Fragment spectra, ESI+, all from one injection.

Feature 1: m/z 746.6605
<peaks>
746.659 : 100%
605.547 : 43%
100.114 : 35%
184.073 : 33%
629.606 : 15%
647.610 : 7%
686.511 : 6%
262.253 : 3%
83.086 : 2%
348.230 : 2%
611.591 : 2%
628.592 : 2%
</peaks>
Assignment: Low-mass fragments fit 100.114 C6H14N+, 83.086 C6H11+. Retention time: 8.3 min.

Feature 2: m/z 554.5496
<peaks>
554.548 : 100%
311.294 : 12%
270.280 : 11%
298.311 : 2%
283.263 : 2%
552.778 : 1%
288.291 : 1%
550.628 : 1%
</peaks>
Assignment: Candidate ion formulas, none certain: C35H72NO3+, score 0.80. Top candidate: [M+H]+ of C35H71NO3. If C35H72NO3+: peaks explained: 311.294 C20H39O2+, 298.311 C19H40NO+, 288.291 C17H38NO2+, 283.263 C18H35O2+, 270.280 C17H36NO+. Retention time: 8.4 min.

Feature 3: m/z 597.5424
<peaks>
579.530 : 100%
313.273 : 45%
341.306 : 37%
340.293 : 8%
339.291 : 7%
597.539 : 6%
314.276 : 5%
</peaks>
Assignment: Ion formula C37H73O5+; adduct and structure open. This ion alone may not settle the call. Retention time: 8.4 min.

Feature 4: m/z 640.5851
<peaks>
605.544 : 100%
339.288 : 74% "C21H39O3+"
341.303 : 70% "C21H41O3+"
367.319 : 40% "C23H43O3+"
313.273 : 39% "C19H37O3+"
623.556 : 12%
640.581 : 11%
265.253 : 4% "C18H33O+"
607.159 : 4%
</peaks>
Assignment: Ion formula C39H78NO5+; adduct and structure open. Class: Glycerolipids. Retention time: 8.5 min.

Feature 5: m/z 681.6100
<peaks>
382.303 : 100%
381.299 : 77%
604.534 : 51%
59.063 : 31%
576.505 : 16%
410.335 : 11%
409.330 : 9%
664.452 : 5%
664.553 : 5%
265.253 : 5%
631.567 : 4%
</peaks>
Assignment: Ion formula C41H81N2O5+; adduct and structure open. This ion alone may not settle the call. Retention time: 8.5 min.

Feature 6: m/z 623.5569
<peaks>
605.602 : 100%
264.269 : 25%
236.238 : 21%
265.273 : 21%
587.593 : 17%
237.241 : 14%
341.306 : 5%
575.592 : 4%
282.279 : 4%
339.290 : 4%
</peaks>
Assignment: Ion formula C39H75O5+; adduct and structure open. Much of the strong signal is not assigned to this ion. Retention time: 8.5 min.

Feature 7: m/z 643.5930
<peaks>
608.558 : 100% "C38H74NO4+ (loss of H2O + NH3)"
643.591 : 40%
341.298 : 27% "C23H37N2+"
342.305 : 24%
343.311 : 20% "C23H39N2+"
340.293 : 16%
344.315 : 10%
626.566 : 7%
339.289 : 6% "C21H39O3+"
606.556 : 6%
607.555 : 5%
</peaks>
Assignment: Best ion formula, uncertain: C38H79N2O5+. Retention time: 8.5 min.

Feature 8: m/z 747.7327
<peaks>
630.615 : 100% "C42H80NO2+"
648.624 : 28%
264.269 : 22% "C18H34N+"
747.731 : 18% "C48H95N2O3+ (precursor)"
687.524 : 13%
349.242 : 8%
612.604 : 7%
184.074 : 7%
606.549 : 6%
</peaks>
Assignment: Tentatively the lipid Cer 48:3;O2 (C48H91NO3, [M+NH4]+). Retention time: 8.6 min.

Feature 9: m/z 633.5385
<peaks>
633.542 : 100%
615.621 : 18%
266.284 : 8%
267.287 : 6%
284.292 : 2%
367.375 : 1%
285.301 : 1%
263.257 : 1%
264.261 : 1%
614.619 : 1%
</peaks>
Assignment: Ion formula C38H74NaO5+; adduct and structure open. This ion alone may not settle the call. Retention time: 8.6 min.

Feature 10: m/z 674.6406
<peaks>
656.630 : 100% "C44H82NO2+ (loss of H2O)"
674.638 : 35% "C44H84NO3+ (precursor)"
262.253 : 24% "C18H32N+"
638.621 : 12% "C44H80NO+ (loss of 2 H2O)"
290.285 : 12% "C20H36N+"
264.268 : 8% "C18H34N+"
</peaks>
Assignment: Tentatively the lipid Cer 44:3;O2 (C44H83NO3, [M+H]+). Retention time: 8.6 min.

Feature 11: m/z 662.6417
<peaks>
644.630 : 100% "C43H82NO2+ (loss of H2O)"
278.284 : 48% "C19H36N+"
662.641 : 24% "C43H84NO3+ (precursor)"
626.621 : 16% "C43H80NO+ (loss of 2 H2O)"
296.295 : 9% "C19H38NO+"
264.269 : 6% "C18H34N+"
266.283 : 5% "C18H36N+"
614.621 : 4% "C42H80NO+ (loss of CH4O2)"
</peaks>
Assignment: Tentatively the lipid Cer 43:2;O2 (C43H83NO3, [M+H]+). Retention time: 8.7 min.

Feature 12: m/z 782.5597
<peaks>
782.564 : 100% "C42H82NNaO8P+ (precursor)"
723.490 : 11% "C39H73NaO8P+ (loss of C3H9N)"
599.502 : 7%
184.073 : 6%
577.516 : 5%
537.447 : 3%
641.621 : 2%
523.467 : 2%
549.484 : 2%
495.436 : 2%
509.418 : 1%
565.479 : 1%
146.983 : 1% "C2H5NaO4P+"
700.545 : 1%
</peaks>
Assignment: Likely formula C42H82NO8P ([M+Na]+, ion C42H82NNaO8P+). Class: Glycerophospholipids. Retention time: 8.8 min.

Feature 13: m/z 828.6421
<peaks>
687.625 : 100%
666.670 : 63%
648.659 : 32%
184.074 : 23% "C5H15NO4P+"
425.397 : 4% "C27H53O3+"
</peaks>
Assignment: Best ion formula, uncertain: C47H91NO8P+. A better scan would help confirm this. Retention time: 8.8 min.

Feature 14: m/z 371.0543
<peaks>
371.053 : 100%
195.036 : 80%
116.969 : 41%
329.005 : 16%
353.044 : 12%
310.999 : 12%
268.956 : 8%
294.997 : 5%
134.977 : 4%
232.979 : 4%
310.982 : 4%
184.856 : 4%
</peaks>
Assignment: Reads as metal adduct ion. A better scan would help confirm this. Retention time: 8.8 min.

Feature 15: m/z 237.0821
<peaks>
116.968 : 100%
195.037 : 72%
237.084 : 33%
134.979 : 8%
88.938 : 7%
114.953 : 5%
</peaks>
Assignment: Likely calcium adduct ion: CaC8H21O3S+. Retention time: 8.8 min.

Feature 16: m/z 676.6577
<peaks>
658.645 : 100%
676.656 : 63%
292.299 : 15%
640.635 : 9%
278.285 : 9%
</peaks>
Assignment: Ion formula C44H86NO3+; adduct and structure open. Retention time: 8.8 min.

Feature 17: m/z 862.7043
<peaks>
862.710 : 100% "C50H97NNaO8+ (precursor)"
827.707 : 16%
573.485 : 13% "C35H66NaO4+"
547.469 : 7%
575.499 : 6% "C35H68NaO4+"
545.456 : 4% "C33H62NaO4+"
845.722 : 3%
601.518 : 2% "C37H70NaO4+"
549.483 : 1% "C33H66NaO4+"
809.693 : 1% "C49H93O8+ (loss of CH4NNa)"
563.459 : 1%
577.507 : 1% "C33H69O7+"
591.489 : 1% "C33H67O8+"
311.260 : 1% "C19H35O3+"
</peaks>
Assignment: Ion formula C50H97NNaO8+; adduct and structure open. Class: Sphingolipids. This ion alone may not settle the call. Retention time: 8.9 min.

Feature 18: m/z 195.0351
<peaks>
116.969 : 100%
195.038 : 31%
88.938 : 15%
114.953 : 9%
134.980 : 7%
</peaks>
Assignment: Reads as inorganic or metal-containing ion. Retention time: 8.9 min.

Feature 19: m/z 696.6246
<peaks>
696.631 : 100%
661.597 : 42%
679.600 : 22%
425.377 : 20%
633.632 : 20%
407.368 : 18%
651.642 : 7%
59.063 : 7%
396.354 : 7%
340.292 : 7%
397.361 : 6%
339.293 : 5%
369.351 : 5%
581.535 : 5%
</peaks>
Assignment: Neutral losses: NH3 to 679.600. Retention time: 8.9 min.

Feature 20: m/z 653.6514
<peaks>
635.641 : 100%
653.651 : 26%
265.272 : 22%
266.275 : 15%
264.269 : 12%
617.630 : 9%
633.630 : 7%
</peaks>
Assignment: Candidate ion formulas, none certain: C41H85N2O3+, score 0.83. Top candidate: [M+H]+ of C41H84N2O3. If C41H85N2O3+: peaks explained: 635.641 C41H83N2O2+, 264.269 C18H34N+. Retention time: 9.0 min.

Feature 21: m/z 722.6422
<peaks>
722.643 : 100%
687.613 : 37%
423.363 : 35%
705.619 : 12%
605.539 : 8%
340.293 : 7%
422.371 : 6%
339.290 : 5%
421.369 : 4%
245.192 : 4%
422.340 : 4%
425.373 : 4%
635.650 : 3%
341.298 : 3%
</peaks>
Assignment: Neutral losses: NH3 to 705.619, H2O + NH3 to 687.613. Retention time: 9.0 min.

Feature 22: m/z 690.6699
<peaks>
672.662 : 100% "C45H86NO2+ (loss of H2O)"
278.284 : 37% "C19H36N+"
690.671 : 36% "C45H88NO3+ (precursor)"
654.656 : 11% "C45H84NO+ (loss of 2 H2O)"
296.294 : 5% "C19H38NO+"
</peaks>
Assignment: Best ion formula, uncertain: C45H88NO3+. A better scan would help confirm this. Retention time: 9.1 min.

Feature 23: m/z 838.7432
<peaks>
549.486 : 100% "C35H65O4+"
838.740 : 43%
547.471 : 30%
521.455 : 28% "C33H61O4+"
803.708 : 24% "C51H95O6+ (loss of H2O + NH3)"
575.502 : 19%
821.720 : 18% "C51H97O7+ (loss of NH3)"
577.515 : 10%
523.470 : 9% "C33H63O4+"
</peaks>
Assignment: Likely formula C51H96O7 ([M+NH4]+, ion C51H100NO7+). Class: Glycerolipids. Retention time: 9.1 min.

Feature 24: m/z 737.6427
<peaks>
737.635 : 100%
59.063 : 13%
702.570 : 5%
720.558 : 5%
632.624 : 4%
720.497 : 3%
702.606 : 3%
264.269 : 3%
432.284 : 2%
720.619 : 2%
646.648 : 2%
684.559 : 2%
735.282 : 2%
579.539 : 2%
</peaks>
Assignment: Neutral losses: NH3 to 720.619, H2O + NH3 to 702.606. Retention time: 9.1 min.

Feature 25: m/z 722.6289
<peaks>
722.628 : 100% "C44H84NO6+ (precursor)"
423.345 : 68% "C26H47O4+"
603.526 : 41%
451.376 : 8% "C28H51O4+"
522.522 : 8% "C34H68NO2+"
59.063 : 5%
540.534 : 4% "C34H70NO3+"
395.313 : 4% "C24H43O4+"
704.691 : 4%
705.607 : 3% "C44H81O6+ (loss of NH3)"
397.331 : 3% "C24H45O4+"
687.615 : 3%
575.496 : 3%
449.366 : 3% "C28H49O4+"
</peaks>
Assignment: Best ion formula, uncertain: C44H84NO6+. Retention time: 9.2 min.

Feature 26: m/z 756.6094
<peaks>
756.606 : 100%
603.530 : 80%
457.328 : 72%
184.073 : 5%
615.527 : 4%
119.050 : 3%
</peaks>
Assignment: Candidate ion formulas, none certain: C42H82N3O8+, score 0.09. Retention time: 9.2 min.

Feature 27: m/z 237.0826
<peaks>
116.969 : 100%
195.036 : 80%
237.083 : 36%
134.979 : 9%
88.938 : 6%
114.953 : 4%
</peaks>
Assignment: Likely calcium adduct ion: CaC8H21O3S+. Retention time: 9.2 min.

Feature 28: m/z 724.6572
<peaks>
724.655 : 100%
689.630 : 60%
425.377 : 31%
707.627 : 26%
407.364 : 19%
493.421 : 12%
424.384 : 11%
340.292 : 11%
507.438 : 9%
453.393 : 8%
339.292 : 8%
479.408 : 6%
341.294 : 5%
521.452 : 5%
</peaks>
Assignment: Best ion formula, uncertain: C48H86NO3+. Retention time: 9.3 min.

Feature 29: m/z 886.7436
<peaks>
886.731 : 100%
869.718 : 22% "C55H97O7+ (loss of NH3)"
587.465 : 17% "C37H63O5+"
615.493 : 10%
851.705 : 9%
575.500 : 8% "C37H67O4+"
603.531 : 7% "C39H71O4+"
563.464 : 7% "C35H63O5+"
184.073 : 6%
589.480 : 5% "C37H65O5+"
549.485 : 5% "C35H65O4+"
601.517 : 4% "C39H69O4+"
613.476 : 3%
573.482 : 2%
</peaks>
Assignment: Best ion formula, uncertain: C55H100NO7+. Retention time: 9.3 min.

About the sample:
Species: Homo sapiens
Material: cultured liver cells
Method: positive mode QTOF
Strain: HepG2
Project: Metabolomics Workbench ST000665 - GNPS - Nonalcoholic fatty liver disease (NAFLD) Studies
